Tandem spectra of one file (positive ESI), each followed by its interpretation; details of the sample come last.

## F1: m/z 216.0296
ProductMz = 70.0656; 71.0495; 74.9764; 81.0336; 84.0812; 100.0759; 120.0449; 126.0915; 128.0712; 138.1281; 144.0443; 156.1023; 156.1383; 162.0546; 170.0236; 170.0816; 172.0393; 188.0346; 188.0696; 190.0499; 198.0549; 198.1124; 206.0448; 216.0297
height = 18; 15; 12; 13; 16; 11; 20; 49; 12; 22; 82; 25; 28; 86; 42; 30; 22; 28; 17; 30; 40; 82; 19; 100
Losses from the precursor: CO to 188.0346, CO2 to 172.0393, CH2O2 to 170.0236. Formula: undetermined. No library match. tR 1.1 min.

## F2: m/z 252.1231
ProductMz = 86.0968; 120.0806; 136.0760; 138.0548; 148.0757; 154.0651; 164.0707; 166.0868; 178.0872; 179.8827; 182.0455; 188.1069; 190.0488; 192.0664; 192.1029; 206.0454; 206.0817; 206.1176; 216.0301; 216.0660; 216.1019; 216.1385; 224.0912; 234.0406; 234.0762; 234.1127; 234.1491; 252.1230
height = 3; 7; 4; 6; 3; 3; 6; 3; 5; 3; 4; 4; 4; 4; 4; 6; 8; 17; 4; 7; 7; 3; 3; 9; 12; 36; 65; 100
Losses from the precursor: H2O to 234.1127, CH2O2 to 206.1176, C2H6O to 206.0817, C5H8O4 to 120.0806. Fragments: 234.1127 C13H16NO3+, 206.1176 C12H16NO2+. C13H18NO4+; most likely C13H17NO4 as [M+H]+. No structure assigned. tR 0.9 min.

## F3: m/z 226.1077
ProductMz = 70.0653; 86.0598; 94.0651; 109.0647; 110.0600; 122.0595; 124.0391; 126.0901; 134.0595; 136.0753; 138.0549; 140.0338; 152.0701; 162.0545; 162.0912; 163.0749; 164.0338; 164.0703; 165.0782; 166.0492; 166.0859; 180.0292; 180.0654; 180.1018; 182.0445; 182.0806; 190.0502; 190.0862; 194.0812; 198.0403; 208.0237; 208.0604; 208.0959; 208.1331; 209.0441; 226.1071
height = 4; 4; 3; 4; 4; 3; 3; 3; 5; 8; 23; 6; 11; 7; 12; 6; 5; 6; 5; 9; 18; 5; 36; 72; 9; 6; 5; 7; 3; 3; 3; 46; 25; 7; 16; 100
Losses from the precursor: CH2O2 to 180.1018, C2H6O to 180.0654, C2H4O2 to 166.0859, CH2O2 + H2O to 162.0912. Fragment formulas: 180.1018 C10H14NO2+, 180.0654 C9H10NO3+, 166.0859 C9H12NO2+, 138.0549 C7H8NO2+. C11H16NO4+; most likely C11H15NO4 as [M+H]+. No structure assigned. tR 0.8 min.

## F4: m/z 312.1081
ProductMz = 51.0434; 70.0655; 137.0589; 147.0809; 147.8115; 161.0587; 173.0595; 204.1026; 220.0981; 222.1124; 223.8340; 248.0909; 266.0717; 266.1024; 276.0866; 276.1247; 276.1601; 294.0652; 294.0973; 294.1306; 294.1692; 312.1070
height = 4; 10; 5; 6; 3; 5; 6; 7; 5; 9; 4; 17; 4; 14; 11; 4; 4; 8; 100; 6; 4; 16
Losses from the precursor: H2O to 294.0973, 2 H2O to 276.0866, CH2O2 to 266.1024, CH2O2 + H2O to 248.0909. Assigned ions: 294.0973 C14H16NO6+, 248.0909 C13H14NO4+. C14H18NO7+; most likely C14H17NO7 as [M+H]+. No structure assigned. tR 0.8 min.

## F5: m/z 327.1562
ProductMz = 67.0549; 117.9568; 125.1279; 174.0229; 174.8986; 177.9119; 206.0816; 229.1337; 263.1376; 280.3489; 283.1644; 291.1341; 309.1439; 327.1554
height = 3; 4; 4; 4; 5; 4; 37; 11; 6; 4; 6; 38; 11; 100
Losses from the precursor: 2 H2O to 291.1341. Candidate ion formulas, none certain: C15H23N2O6+ 0.53. The first would be C15H22N2O6 as [M+H]+. If C15H23N2O6+: fragments: 309.1439 C15H21N2O5+, 291.1341 C15H19N2O4+, 283.1644 C14H23N2O4+, 229.1337 C14H17N2O+, 206.0816 C11H12NO3+, 67.0549 C5H7+. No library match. tR 1.0 min.

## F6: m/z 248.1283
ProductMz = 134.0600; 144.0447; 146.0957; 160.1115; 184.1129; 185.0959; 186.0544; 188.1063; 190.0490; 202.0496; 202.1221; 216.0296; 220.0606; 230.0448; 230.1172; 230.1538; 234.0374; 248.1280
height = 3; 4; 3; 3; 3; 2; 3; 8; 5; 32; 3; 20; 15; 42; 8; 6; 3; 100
Losses from the precursor: H2O to 230.1172, C2H4O2 to 188.1063. Fragments: 230.1172 C14H16NO2+, 190.0490 C10H8NO3+, 188.1063 C12H14NO+, 144.0447 C9H6NO+. C14H18NO3+; most likely C14H17NO3 as [M+H]+. No structure assigned. tR 0.8 min.

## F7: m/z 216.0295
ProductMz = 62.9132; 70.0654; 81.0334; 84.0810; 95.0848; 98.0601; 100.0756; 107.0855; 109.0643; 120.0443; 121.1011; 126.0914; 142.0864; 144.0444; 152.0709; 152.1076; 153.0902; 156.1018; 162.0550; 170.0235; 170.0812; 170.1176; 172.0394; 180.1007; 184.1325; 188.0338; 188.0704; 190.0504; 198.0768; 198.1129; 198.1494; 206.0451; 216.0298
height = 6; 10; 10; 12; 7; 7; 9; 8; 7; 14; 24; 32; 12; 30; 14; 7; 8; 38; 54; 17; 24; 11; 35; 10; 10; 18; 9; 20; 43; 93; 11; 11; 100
Losses from the precursor: CO to 188.0338, CO2 to 172.0394, CH2O2 to 170.0235. Formula: undetermined. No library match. tR 0.7 min.

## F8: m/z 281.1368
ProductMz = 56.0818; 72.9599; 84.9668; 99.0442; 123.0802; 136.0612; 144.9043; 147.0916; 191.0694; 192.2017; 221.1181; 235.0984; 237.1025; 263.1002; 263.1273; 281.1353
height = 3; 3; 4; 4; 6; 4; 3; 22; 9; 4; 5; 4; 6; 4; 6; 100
Losses from the precursor: H2O to 263.1273. Low-mass fragments fit 147.0916 C9H11N2+, 123.0802 C8H11O+, 99.0442 C5H7O2+. Formula: undetermined. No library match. tR 1.2 min.

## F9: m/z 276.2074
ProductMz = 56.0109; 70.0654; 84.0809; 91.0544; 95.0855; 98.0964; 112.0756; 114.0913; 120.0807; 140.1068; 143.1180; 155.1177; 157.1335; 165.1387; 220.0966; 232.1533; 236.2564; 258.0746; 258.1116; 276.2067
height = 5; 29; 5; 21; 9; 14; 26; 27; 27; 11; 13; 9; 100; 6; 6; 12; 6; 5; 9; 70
Candidate ion formulas, none certain: C16H26N3O+ 0.88. The first would be C16H25N3O as [M+H]+. If C16H26N3O+: fragment formulas: 157.1335 C8H17N2O+, 70.0654 C4H8N+. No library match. tR 1.4 min.

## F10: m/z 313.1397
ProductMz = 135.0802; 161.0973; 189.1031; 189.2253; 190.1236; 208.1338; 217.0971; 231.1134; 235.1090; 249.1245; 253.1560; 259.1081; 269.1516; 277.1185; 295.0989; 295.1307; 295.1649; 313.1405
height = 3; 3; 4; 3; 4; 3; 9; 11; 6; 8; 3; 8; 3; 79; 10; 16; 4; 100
Losses from the precursor: 2 H2O to 277.1185, 3 H2O to 259.1081. Ion formula probably C14H21N2O6+. tR 0.6 min.

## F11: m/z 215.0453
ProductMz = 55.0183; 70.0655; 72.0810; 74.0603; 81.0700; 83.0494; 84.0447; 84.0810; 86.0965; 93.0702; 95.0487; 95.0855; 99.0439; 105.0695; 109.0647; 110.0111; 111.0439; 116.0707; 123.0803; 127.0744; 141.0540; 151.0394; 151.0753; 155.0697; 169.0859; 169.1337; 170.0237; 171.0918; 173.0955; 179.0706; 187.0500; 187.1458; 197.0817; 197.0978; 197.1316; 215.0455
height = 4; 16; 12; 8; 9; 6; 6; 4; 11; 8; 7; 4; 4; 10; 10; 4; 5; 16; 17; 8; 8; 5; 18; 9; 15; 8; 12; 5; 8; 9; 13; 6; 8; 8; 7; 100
Losses from the precursor: CO to 187.0500, CH3NO to 170.0237. Ion formula probably C11H7N2O3+. Another ion of the same compound would help confirm this. tR 0.7 min.

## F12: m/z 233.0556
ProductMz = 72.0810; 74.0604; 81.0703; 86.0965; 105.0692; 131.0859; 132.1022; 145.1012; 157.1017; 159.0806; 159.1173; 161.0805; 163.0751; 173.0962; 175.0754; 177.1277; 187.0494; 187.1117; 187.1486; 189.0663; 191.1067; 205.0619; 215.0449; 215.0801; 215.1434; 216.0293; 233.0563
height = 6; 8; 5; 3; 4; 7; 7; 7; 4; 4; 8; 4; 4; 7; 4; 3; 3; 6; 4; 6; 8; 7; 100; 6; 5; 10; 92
Losses from the precursor: NH3 to 216.0293, H2O to 215.0449. Assigned ions: 216.0293 C11H6NO4+, 215.0449 C11H7N2O3+, 205.0619 C10H9N2O3+, 189.0663 C10H9N2O2+. C11H9N2O4+; most likely C11H8N2O4 as [M+H]+. No structure assigned. tR 1.0 min.

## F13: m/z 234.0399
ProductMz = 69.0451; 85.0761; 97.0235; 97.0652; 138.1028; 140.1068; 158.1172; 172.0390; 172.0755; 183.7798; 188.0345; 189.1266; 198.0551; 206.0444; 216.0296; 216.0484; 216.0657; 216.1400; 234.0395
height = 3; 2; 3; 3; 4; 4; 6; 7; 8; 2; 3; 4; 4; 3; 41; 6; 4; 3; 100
Losses from the precursor: H2O to 216.0296. Assigned ions: 216.0296 C11H6NO4+, 206.0444 C10H8NO4+, 188.0345 C10H6NO3+, 172.0390 C10H6NO2+. C11H8NO5+; most likely C11H7NO5 as [M+H]+. No structure assigned. tR 1.4 min.
Chance of each structure for C11H7NO5 [M+H]+: 4-oxo-1H-quinoline-3,5-dicarboxylic acid, O=C(O)c1c[nH]c2cccc(C(=O)O)c2c1=O, p=0.11 | 4-Hydroxyquinoline-3,6-dicarboxylic acid, O=C(O)c1ccc2ncc(C(=O)O)c(O)c2c1, p=0.04 | other, p=0.85

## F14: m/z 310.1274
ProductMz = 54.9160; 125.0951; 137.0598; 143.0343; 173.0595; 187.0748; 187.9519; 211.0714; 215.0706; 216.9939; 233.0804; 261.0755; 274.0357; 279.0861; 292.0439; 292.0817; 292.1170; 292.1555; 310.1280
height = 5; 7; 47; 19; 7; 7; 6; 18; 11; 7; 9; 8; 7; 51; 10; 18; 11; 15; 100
Losses from the precursor: H2O to 292.1170, CH5N to 279.0861. Low-mass fragments fit 143.0343 C6H7O4+. Formula: undetermined. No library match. tR 0.9 min.

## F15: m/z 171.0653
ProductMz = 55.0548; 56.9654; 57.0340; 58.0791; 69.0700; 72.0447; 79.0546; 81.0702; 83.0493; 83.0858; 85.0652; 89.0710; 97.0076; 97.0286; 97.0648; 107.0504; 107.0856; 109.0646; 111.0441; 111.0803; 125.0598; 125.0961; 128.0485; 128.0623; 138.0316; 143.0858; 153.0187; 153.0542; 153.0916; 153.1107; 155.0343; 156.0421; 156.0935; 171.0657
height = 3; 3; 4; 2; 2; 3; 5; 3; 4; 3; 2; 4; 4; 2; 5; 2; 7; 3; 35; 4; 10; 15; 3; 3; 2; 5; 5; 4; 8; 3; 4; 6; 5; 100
Losses from the precursor: H2O to 153.0542, CH2O2 to 125.0598, C2H4O2 to 111.0441, C2H2O3 to 97.0648. Main product ions: 125.0598 C7H9O2+, 111.0441 C6H7O2+. C8H11O4+; most likely C8H10O4 as [M+H]+. No structure assigned. tR 1.5 min.

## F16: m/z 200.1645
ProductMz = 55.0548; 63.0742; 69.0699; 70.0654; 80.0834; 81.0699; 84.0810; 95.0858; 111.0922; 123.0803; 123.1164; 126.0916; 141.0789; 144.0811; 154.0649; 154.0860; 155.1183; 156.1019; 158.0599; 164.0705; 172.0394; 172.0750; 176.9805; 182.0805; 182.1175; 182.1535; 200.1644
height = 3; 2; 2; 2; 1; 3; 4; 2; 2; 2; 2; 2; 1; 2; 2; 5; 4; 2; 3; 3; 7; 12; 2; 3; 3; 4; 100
Losses from the precursor: H2O to 182.1535. Main product ions: 182.1535 C11H20NO+, 156.1019 C8H14NO2+, 84.0810 C5H10N+, 81.0699 C6H9+, 70.0654 C4H8N+, 55.0548 C4H7+. C11H22NO2+; most likely C11H21NO2 as [M+H]+. No structure assigned. tR 1.3 min.

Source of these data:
Source given for the study: environmental samples
MS platform: Q Exactive
Preparation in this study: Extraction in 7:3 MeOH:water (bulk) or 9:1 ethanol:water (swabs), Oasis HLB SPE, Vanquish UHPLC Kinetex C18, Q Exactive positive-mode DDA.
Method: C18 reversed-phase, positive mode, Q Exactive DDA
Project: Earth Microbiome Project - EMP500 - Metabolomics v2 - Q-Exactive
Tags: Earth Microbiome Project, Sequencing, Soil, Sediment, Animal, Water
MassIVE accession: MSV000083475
